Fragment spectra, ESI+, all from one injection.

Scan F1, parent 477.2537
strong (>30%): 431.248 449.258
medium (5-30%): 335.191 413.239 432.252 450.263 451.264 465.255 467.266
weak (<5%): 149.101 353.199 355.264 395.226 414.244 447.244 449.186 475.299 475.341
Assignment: Precursor loses CO to 449.258, CH2O2 to 431.248, CH2O2 + H2O to 413.239. Elutes at 334 s.

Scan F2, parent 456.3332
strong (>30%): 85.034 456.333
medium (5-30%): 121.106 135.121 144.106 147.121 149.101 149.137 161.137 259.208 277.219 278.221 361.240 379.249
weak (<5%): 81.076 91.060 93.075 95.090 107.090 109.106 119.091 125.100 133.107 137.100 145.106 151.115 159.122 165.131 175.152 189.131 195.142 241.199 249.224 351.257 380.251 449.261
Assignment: Best ion formula, uncertain: C25H46NO6+. Elutes at 335 s.

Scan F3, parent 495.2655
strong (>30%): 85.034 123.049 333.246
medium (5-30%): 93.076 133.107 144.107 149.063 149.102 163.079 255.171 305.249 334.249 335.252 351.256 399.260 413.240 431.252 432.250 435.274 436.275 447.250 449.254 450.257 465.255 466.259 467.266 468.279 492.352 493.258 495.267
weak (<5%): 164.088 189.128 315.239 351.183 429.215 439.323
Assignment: Precursor loses CH2O to 465.255, CH2O2 + H2O to 431.252. Elutes at 339 s.

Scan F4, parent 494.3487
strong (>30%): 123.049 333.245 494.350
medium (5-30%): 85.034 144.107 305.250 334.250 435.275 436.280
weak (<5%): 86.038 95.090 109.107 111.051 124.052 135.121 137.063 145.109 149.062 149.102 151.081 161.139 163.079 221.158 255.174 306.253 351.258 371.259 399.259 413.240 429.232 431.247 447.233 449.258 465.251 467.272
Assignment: Best ion formula, uncertain: C28H48NO6+. This scan alone may not settle the call. Elutes at 341 s.

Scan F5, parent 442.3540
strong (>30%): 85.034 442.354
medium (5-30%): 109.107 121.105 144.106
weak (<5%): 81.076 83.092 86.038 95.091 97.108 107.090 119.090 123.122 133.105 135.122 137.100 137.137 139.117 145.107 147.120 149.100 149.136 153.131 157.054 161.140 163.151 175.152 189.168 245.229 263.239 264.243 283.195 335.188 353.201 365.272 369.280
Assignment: Best ion formula, uncertain: C25H48NO5+. Elutes at 342 s.

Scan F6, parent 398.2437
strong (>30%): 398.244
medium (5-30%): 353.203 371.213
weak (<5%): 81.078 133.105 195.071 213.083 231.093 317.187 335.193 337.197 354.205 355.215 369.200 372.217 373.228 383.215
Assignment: Best ion formula, uncertain: C21H33N3NaO3+. This ion alone may not settle the call. Elutes at 344 s.

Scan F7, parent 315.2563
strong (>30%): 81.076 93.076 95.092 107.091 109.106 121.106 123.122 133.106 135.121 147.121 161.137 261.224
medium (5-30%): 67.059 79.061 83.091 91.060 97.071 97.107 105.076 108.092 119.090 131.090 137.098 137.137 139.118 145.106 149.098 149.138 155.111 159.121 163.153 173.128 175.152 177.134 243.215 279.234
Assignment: Ion C18H35O4+, likely [M+H]+ of C18H34O4; structure open. Some main peaks are unassigned, so the spectrum may be mixed. Elutes at 346 s.

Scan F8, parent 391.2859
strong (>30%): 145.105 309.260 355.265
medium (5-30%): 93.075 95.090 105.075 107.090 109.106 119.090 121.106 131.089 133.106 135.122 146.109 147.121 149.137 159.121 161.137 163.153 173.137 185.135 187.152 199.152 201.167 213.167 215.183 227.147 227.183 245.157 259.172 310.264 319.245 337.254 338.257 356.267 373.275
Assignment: Composition C24H39O4+; not identified further. This scan alone may not settle the call. Elutes at 350 s.

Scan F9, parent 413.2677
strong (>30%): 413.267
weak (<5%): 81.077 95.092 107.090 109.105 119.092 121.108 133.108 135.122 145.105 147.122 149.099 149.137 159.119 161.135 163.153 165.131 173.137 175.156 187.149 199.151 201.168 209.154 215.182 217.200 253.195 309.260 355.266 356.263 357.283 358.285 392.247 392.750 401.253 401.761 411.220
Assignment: Best ion formula, uncertain: C24H38NaO4+. Elutes at 350 s.

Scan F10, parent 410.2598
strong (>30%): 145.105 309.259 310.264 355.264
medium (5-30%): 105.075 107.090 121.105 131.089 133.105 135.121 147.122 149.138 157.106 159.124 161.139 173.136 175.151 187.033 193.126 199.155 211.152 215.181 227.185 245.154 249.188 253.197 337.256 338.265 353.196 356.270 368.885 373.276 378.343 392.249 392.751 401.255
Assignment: Precursor loses H2O to 392.249. Low-mass fragments fit 159.124 C6H15N4O+. Elutes at 351 s.

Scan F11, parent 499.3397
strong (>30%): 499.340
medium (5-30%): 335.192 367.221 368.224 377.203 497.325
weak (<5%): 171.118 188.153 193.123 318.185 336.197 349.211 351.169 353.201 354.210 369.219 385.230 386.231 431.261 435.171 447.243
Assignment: Best ion formula, uncertain: C29H48NaO5+. This scan alone may not settle the call. Elutes at 356 s.

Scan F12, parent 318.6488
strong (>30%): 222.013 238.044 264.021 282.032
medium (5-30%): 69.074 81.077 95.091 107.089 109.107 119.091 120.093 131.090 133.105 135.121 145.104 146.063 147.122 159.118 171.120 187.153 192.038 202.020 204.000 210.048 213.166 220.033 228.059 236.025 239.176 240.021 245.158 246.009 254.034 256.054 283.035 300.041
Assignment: No confident match or formula. Elutes at 356 s.

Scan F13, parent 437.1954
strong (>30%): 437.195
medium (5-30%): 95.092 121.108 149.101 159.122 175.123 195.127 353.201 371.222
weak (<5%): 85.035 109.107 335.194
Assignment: Best ion formula, uncertain: C24H30NaO6+. This ion alone may not settle the call. Elutes at 357 s.

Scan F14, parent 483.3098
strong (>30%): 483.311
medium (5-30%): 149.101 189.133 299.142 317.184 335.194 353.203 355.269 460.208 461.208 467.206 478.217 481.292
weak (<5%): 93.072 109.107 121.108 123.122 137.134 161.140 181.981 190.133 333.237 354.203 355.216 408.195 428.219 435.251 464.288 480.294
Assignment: Low-mass fragments fit 161.140 C6H17N4O+, 137.134 C10H17+, 93.072 C7H9+. Elutes at 359 s.

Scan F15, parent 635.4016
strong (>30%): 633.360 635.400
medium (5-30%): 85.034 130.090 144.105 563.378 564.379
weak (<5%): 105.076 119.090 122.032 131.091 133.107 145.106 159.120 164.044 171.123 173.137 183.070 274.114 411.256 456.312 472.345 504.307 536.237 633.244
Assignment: Best ion formula, uncertain: C30H60NaO12+. This ion alone may not settle the call. Elutes at 360 s.

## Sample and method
MS platform: impact
Study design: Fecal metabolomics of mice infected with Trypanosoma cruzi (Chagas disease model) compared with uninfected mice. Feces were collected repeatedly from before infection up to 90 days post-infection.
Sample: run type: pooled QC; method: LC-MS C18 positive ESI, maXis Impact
